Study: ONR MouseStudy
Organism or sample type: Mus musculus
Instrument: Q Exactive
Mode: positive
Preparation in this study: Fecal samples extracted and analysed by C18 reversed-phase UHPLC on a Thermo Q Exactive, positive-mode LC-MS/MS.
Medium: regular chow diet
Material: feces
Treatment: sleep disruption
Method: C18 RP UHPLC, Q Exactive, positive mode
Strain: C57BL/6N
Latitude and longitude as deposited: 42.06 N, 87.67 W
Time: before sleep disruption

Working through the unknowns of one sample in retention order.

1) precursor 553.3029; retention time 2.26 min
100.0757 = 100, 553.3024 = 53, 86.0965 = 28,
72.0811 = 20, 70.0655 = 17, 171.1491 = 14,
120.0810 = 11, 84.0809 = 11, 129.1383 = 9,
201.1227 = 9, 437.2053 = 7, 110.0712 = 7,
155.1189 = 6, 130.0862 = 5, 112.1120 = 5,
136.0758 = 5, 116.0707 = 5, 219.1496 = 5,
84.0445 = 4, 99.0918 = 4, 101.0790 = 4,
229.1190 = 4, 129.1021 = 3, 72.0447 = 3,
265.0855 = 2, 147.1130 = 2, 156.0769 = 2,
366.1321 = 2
By mass alone: 155.1189 C8H15N2O+, 129.1383 C7H17N2+, 120.0810 C8H10N+, 112.1120 C7H14N+, 86.0965 C5H12N+, 84.0809 C5H10N+, 72.0811 C4H10N+, 70.0655 C4H8N+. Commonly read as 86.0965 (leucine or isoleucine immonium), 70.0655 (proline immonium), though other structures fit. Formula: undetermined. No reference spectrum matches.

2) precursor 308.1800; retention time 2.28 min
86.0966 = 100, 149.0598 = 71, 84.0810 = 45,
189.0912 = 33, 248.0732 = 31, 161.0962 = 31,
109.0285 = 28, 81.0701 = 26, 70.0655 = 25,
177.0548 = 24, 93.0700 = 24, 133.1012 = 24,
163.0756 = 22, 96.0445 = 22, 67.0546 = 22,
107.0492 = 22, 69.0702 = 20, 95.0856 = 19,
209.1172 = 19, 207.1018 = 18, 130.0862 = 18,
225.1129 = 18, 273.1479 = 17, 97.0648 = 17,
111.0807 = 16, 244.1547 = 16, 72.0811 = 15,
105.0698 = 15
By mass alone: 133.1012 C10H13+, 105.0698 C8H9+, 95.0856 C7H11+, 93.0700 C7H9+, 86.0966 C5H12N+, 84.0810 C5H10N+, 81.0701 C6H9+, 72.0811 C4H10N+, 70.0655 C4H8N+, 69.0702 C5H9+, 67.0546 C5H7+. Commonly read as 86.0966 (leucine or isoleucine immonium), 84.0810 (lysine or pipecolate immonium), 70.0655 (proline immonium), though other structures fit. Formula: undetermined. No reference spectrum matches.

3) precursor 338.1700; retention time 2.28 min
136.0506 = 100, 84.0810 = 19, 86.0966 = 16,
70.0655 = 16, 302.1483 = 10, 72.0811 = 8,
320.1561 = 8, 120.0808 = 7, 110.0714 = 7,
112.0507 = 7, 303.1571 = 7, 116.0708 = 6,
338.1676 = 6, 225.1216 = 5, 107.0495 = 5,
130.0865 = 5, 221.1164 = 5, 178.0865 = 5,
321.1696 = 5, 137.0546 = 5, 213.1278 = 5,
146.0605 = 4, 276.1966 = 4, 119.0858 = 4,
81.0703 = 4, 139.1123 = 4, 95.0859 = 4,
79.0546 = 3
Ion formula probably C16H24N3O5+.
Peak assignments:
  338.1676 C16H24N3O5+ precursor
  302.1483 C16H20N3O3+ loss of 2 H2O
  221.1164 C13H17O3+
  213.1278 C15H17O+
  178.0865 C10H12NO2+
  146.0605 C9H8NO+
  136.0506 C6H6N3O+
  130.0865 C6H12NO2+
  120.0808 C8H10N+
  116.0708 C5H10NO2+
  112.0507 C4H6N3O+
  110.0714 C5H8N3+
  107.0495 C7H7O+
  86.0966 C5H12N+
  84.0810 C5H10N+
  72.0811 C4H10N+
  70.0655 C4H8N+

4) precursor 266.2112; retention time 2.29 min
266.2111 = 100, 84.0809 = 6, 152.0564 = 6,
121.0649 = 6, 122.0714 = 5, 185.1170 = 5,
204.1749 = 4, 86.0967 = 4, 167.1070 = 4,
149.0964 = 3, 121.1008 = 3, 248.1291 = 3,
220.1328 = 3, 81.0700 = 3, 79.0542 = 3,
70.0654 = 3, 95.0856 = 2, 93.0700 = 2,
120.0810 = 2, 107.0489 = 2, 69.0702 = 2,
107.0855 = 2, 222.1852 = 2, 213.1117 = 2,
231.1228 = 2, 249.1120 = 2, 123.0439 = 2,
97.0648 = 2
Ion formula probably C16H28NO2+.
Peak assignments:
  266.2111 C16H28NO2+ precursor
  222.1852 C14H24NO+ loss of C2H4O
  204.1749 C14H22N+ loss of C2H6O2
  167.1070 C10H15O2+ loss of C6H13N
  149.0964 C10H13O+
  123.0439 C7H7O2+
  121.0649 C8H9O+
  120.0810 C8H10N+
  107.0855 C8H11+
  107.0489 C7H7O+
  97.0648 C6H9O+
  95.0856 C7H11+
  93.0700 C7H9+
  86.0967 C5H12N+
  84.0809 C5H10N+
  81.0700 C6H9+
  79.0542 C6H7+
  70.0654 C4H8N+
  69.0702 C5H9+

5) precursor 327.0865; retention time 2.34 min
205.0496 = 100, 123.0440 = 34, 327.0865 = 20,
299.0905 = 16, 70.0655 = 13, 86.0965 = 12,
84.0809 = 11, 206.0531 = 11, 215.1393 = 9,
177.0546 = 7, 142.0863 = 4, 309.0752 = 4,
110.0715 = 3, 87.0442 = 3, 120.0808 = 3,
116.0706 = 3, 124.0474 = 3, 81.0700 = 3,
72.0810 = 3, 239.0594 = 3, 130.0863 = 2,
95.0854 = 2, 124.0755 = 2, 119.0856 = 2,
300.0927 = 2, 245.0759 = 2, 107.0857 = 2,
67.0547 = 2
By mass alone: 86.0965 C5H12N+, 84.0809 C5H10N+, 70.0655 C4H8N+. Formula: undetermined. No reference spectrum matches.

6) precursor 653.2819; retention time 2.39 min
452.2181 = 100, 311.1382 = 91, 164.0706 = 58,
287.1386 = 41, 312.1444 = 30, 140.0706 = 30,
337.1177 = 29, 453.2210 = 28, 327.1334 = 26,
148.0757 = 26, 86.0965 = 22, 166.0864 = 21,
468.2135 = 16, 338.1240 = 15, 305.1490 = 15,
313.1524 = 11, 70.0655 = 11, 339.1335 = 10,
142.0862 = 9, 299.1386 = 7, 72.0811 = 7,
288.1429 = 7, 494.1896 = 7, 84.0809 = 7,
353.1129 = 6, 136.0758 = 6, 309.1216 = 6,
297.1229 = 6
By mass alone: 86.0965 C5H12N+, 84.0809 C5H10N+, 72.0811 C4H10N+, 70.0655 C4H8N+. Commonly read as 86.0965 (leucine or isoleucine immonium), though other structures fit. Formula: undetermined. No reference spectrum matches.

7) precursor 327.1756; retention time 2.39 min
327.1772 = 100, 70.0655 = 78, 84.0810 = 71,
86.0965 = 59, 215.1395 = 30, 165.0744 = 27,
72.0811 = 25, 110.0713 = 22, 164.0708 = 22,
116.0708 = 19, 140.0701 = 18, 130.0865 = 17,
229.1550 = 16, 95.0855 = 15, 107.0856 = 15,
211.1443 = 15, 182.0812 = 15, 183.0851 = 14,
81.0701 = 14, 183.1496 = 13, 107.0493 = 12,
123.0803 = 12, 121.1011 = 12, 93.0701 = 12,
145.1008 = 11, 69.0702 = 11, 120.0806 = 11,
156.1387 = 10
By mass alone: 156.1387 C9H18NO+, 145.1008 C11H13+, 120.0806 C8H10N+, 116.0708 C5H10NO2+, 107.0856 C8H11+, 95.0855 C7H11+, 93.0701 C7H9+, 86.0965 C5H12N+, 84.0810 C5H10N+, 81.0701 C6H9+, 72.0811 C4H10N+, 70.0655 C4H8N+, 69.0702 C5H9+. Commonly read as 86.0965 (leucine or isoleucine immonium), 84.0810 (lysine or pipecolate immonium), 70.0655 (proline immonium), though other structures fit. Formula candidates: C12H27N2O8+, score 0.09. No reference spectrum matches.

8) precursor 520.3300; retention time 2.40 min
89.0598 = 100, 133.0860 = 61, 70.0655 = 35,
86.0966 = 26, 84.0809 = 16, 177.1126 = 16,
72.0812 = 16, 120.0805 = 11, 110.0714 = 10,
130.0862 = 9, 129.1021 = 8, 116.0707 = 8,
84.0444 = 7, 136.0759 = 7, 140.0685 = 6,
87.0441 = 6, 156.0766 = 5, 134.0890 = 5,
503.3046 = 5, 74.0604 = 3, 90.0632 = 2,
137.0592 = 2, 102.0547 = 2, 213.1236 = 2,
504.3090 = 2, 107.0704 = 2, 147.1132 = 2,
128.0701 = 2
Ion formula probably C22H50NO12+. Likely class: Organooxygen compounds.
Peak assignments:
  503.3046 C22H47O12+ loss of NH3
  177.1126 C8H17O4+
  133.0860 C6H13O3+
  89.0598 C4H9O2+
  87.0441 C4H7O2+

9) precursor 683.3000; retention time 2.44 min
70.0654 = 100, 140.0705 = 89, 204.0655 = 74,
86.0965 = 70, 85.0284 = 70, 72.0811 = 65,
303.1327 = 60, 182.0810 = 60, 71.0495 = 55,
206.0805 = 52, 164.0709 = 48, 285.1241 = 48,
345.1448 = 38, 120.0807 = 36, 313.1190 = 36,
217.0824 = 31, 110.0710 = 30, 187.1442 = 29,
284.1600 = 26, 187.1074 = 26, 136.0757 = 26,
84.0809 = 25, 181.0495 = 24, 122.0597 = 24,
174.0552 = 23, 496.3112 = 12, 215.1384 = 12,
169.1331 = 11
By mass alone: 120.0807 C8H10N+, 86.0965 C5H12N+, 85.0284 C4H5O2+, 84.0809 C5H10N+, 72.0811 C4H10N+, 70.0654 C4H8N+. Commonly read as 120.0807 (phenylalanine immonium), 86.0965 (leucine or isoleucine immonium), 84.0809 (lysine or pipecolate immonium), though other structures fit. Formula: undetermined. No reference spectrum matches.

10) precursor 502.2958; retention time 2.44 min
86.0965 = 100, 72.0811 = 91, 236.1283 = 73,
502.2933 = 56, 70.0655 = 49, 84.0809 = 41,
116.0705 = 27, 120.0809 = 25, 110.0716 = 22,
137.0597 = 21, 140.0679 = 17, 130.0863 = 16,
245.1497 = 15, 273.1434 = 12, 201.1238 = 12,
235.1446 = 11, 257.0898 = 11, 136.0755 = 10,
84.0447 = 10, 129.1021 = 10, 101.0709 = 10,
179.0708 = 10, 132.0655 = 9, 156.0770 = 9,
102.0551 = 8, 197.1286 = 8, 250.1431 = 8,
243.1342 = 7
By mass alone: 132.0655 C5H10NO3+, 120.0809 C8H10N+, 116.0705 C5H10NO2+, 102.0551 C4H8NO2+, 101.0709 C4H9N2O+, 86.0965 C5H12N+, 84.0809 C5H10N+, 84.0447 C4H6NO+, 72.0811 C4H10N+, 70.0655 C4H8N+. Commonly read as 120.0809 (phenylalanine immonium), 86.0965 (leucine or isoleucine immonium), 84.0809 (lysine or pipecolate immonium), though other structures fit. Formula candidates: C24H44N3O6S+, score 0.10. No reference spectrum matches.

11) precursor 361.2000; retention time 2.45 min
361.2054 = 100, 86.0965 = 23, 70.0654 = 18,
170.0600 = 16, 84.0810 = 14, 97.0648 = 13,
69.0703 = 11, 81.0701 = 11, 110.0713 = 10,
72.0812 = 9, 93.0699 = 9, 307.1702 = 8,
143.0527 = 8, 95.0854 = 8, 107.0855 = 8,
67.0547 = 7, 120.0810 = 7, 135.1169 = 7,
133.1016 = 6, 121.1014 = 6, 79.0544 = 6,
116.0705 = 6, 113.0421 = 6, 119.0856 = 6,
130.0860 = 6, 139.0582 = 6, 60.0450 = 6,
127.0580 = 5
Neutral losses: 3 H2O to 307.1702. By mass alone: 135.1169 C10H15+, 133.1016 C10H13+, 120.0810 C8H10N+, 119.0856 C9H11+, 116.0705 C5H10NO2+, 107.0855 C8H11+, 95.0854 C7H11+, 93.0699 C7H9+, 86.0965 C5H12N+, 84.0810 C5H10N+, 81.0701 C6H9+, 79.0544 C6H7+, 72.0812 C4H10N+, 70.0654 C4H8N+, 69.0703 C5H9+, 67.0547 C5H7+, 60.0450 C2H6NO+. Commonly read as 120.0810 (phenylalanine immonium), 86.0965 (leucine or isoleucine immonium), 84.0810 (lysine or pipecolate immonium), though other structures fit. Formula: undetermined. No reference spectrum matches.

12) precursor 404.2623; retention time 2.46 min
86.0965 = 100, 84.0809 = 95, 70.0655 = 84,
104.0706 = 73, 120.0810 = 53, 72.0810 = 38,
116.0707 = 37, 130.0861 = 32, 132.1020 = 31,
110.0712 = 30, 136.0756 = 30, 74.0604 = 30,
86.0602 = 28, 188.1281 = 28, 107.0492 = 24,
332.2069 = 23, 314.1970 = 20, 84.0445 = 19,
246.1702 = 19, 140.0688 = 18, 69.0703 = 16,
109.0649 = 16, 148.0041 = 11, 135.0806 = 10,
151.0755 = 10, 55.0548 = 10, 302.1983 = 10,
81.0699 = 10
By mass alone: 120.0810 C8H10N+, 116.0707 C5H10NO2+, 104.0706 C4H10NO2+, 86.0965 C5H12N+, 86.0602 C4H8NO+, 84.0809 C5H10N+, 84.0445 C4H6NO+, 81.0699 C6H9+, 74.0604 C3H8NO+, 72.0810 C4H10N+, 70.0655 C4H8N+, 69.0703 C5H9+, 55.0548 C4H7+. Commonly read as 120.0810 (phenylalanine immonium), 86.0965 (leucine or isoleucine immonium), 84.0809 (lysine or pipecolate immonium), though other structures fit. Formula candidates: C20H38NO7+, score 0.23. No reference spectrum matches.

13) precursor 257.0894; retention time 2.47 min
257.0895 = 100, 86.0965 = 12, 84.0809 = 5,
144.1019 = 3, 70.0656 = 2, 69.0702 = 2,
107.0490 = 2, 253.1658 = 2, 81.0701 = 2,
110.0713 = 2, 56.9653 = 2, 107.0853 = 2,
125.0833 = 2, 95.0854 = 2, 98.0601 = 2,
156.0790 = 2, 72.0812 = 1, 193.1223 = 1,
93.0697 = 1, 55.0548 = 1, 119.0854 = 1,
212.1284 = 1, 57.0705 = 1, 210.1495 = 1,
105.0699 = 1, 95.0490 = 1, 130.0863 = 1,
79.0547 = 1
Ion formula C12H14N2NaO3+; adduct and structure open. Another ion of the same compound would help confirm this.
Peak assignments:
  257.0895 C12H14N2NaO3+ precursor
  156.0790 C9H11NNa+
  130.0863 C6H12NO2+
  119.0854 C9H11+
  107.0853 C8H11+
  107.0490 C7H7O+
  105.0699 C8H9+
  98.0601 C5H8NO+
  95.0854 C7H11+
  95.0490 C6H7O+
  93.0697 C7H9+
  84.0809 C5H10N+
  81.0701 C6H9+
  79.0547 C6H7+
  72.0812 C4H10N+
  70.0656 C4H8N+
  69.0702 C5H9+
  57.0705 C4H9+
  55.0548 C4H7+

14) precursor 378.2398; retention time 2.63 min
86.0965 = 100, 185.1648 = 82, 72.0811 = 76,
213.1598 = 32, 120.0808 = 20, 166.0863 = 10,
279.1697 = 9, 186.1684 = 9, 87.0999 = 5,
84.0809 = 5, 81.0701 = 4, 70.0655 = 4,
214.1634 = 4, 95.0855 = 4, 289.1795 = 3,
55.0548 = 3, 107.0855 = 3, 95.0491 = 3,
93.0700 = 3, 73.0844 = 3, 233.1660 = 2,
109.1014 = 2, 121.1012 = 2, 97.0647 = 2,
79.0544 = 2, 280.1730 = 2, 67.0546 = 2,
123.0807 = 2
Tentatively Val-Ile-Phe, CCC(C)C(NC(=O)C(N)C(C)C)C(=O)NC(Cc1ccccc1)C(=O)O or a related isomer (C20H31N3O4, [M+H]+). Likely class: Polypeptides.
Peak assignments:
  279.1697 C15H23N2O3+ loss of C5H9NO
  213.1598 C11H21N2O2+
  185.1648 C10H21N2O+
  166.0863 C9H12NO2+
  120.0808 C8H10N+
  86.0965 C5H12N+
  84.0809 C5H10N+
  81.0701 C6H9+
  72.0811 C4H10N+

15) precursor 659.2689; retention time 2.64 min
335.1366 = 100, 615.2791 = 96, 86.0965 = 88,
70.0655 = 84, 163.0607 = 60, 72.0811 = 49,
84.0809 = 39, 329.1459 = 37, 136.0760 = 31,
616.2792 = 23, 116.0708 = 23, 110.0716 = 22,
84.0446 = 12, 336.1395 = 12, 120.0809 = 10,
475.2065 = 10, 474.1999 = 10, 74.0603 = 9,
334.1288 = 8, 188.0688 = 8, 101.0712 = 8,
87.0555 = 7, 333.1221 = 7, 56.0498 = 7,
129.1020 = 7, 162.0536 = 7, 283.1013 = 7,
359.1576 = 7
C33H40N4NaO9+; most likely C33H40N4O9 as [M+Na]+. No structure assigned. Another ion of the same compound would help confirm this.
Peak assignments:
  615.2791 C32H40N4NaO7+ loss of CO2
  334.1288 C17H20NO6+
  188.0688 C9H11NNaO2+
  136.0760 C8H10NO+
  129.1020 C6H13N2O+
  120.0809 C8H10N+
  116.0708 C5H10NO2+
  110.0716 C5H8N3+
  101.0712 C4H9N2O+
  87.0555 C3H7N2O+
  86.0965 C5H12N+
  84.0809 C5H10N+
  84.0446 C4H6NO+
  74.0603 C3H8NO+
  72.0811 C4H10N+
  70.0655 C4H8N+
  56.0498 C3H6N+

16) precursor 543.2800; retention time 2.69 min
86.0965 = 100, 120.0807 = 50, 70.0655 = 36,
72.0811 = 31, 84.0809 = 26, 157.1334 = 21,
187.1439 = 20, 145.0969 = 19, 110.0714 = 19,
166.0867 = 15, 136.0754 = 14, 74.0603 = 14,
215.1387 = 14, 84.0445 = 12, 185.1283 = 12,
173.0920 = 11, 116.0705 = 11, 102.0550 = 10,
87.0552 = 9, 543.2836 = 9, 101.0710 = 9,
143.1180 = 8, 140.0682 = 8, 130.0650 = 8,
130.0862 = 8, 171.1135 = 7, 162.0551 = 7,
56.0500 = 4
By mass alone: 145.0969 C6H13N2O2+, 130.0650 C9H8N+, 120.0807 C8H10N+, 116.0705 C5H10NO2+, 102.0550 C4H8NO2+, 101.0710 C4H9N2O+, 87.0552 C3H7N2O+, 86.0965 C5H12N+, 84.0809 C5H10N+, 84.0445 C4H6NO+, 74.0603 C3H8NO+, 72.0811 C4H10N+, 70.0655 C4H8N+. Commonly read as 120.0807 (phenylalanine immonium), 86.0965 (leucine or isoleucine immonium), 84.0809 (lysine or pipecolate immonium), though other structures fit. Formula: undetermined. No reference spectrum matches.

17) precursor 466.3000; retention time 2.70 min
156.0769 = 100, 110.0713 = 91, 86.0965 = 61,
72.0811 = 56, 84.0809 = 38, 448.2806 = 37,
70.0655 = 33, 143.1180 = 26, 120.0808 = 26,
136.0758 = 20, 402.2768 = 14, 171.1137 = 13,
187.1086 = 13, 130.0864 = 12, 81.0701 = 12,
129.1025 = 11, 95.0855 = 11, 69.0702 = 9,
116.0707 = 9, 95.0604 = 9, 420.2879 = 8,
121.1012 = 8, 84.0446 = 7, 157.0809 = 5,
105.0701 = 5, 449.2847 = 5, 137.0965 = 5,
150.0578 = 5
By mass alone: 120.0808 C8H10N+, 116.0707 C5H10NO2+, 95.0855 C7H11+, 95.0604 C5H7N2+, 86.0965 C5H12N+, 84.0809 C5H10N+, 84.0446 C4H6NO+, 81.0701 C6H9+, 72.0811 C4H10N+, 70.0655 C4H8N+, 69.0702 C5H9+. Commonly read as 120.0808 (phenylalanine immonium), 86.0965 (leucine or isoleucine immonium), 84.0809 (lysine or pipecolate immonium), though other structures fit. Formula: undetermined. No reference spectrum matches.

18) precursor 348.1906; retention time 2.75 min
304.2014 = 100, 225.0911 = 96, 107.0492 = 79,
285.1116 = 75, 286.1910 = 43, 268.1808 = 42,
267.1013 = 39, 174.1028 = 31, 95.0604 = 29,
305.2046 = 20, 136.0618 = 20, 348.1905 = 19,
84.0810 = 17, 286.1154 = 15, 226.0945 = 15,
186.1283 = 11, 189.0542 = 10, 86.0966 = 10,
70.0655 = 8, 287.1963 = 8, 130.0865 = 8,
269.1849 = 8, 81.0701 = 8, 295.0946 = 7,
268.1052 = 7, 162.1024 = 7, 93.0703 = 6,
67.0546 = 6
Neutral losses: CO2 to 304.2014. Formula candidates: C18H26N3O4+, score 0.73. The first would be C18H25N3O4 as [M+H]+. Under C18H26N3O4+: assigned ions: 304.2014 C17H26N3O2+, 286.1910 C17H24N3O+, 268.1808 C17H22N3+, 225.0911 C15H13O2+, 189.0542 C11H9O3+, 186.1283 C13H16N+, 174.1028 C10H12N3+, 162.1024 C9H12N3+, 130.0865 C6H12NO2+, 107.0492 C7H7O+, 95.0604 C5H7N2+, 93.0703 C7H9+, 86.0966 C5H12N+, 84.0810 C5H10N+, 81.0701 C6H9+, 70.0655 C4H8N+, 67.0546 C5H7+. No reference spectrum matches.

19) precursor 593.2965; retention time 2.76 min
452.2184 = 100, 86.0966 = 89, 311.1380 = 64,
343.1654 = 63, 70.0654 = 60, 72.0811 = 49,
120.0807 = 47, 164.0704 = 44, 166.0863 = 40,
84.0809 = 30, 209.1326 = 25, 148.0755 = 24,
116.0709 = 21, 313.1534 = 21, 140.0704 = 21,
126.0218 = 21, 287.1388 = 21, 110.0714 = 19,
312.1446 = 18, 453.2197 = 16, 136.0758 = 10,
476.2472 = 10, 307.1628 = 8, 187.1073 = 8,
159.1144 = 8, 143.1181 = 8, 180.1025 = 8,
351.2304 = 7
By mass alone: 120.0807 C8H10N+, 116.0709 C5H10NO2+, 86.0966 C5H12N+, 84.0809 C5H10N+, 72.0811 C4H10N+, 70.0654 C4H8N+. Commonly read as 120.0807 (phenylalanine immonium), 86.0966 (leucine or isoleucine immonium), 84.0809 (lysine or pipecolate immonium), though other structures fit. Formula: undetermined. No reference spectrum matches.
